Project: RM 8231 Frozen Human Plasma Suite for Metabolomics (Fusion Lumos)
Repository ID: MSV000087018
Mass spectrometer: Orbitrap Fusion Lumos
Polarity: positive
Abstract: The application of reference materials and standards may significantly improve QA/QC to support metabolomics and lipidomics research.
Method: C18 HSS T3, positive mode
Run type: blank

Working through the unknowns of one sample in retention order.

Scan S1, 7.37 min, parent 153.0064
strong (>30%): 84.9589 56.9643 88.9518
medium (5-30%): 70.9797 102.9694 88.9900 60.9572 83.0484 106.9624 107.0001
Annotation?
Precursor loses CH2O2 + H2O to 88.9900.

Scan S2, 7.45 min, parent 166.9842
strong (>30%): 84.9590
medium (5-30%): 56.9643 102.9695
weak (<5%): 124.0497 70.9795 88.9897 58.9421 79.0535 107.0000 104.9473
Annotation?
Likely inorganic or metal-containing ion.

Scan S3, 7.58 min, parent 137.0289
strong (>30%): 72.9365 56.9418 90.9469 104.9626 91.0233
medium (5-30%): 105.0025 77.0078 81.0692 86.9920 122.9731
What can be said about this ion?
Precursor loses CH4O to 105.0025, CH2O2 to 91.0233, C2H4O2 to 77.0078.

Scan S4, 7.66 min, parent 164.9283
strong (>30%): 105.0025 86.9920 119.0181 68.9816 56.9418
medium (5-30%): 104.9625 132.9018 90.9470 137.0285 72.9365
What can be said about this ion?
Precursor loses CH4O to 132.9018.

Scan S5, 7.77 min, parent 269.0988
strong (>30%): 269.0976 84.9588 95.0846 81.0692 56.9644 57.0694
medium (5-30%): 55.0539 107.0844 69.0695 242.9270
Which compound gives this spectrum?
Tentative composition C11H18NaO6+. The call may need more than this one scan.
Peaks: m/z 269.0976 C11H18NaO6+ precursor | m/z 107.0844 C8H11+ | m/z 95.0846 C7H11+ | m/z 81.0692 C6H9+ | m/z 69.0695 C5H9+ | m/z 57.0694 C4H9+ | m/z 55.0539 C4H7+

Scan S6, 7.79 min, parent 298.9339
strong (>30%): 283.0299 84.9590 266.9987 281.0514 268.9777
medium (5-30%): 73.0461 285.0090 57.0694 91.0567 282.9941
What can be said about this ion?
By mass alone: 57.0694 C4H9+.

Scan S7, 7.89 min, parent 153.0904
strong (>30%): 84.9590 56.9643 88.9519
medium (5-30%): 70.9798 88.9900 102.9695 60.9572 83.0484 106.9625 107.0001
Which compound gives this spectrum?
C9H13O2+; most likely C9H12O2 as [M+H]+. No structure assigned. Much of the strong signal is not assigned to this ion.

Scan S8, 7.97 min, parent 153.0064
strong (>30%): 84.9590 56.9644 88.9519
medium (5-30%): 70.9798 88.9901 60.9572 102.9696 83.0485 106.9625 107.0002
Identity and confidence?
Precursor loses CH2O2 + H2O to 88.9901.
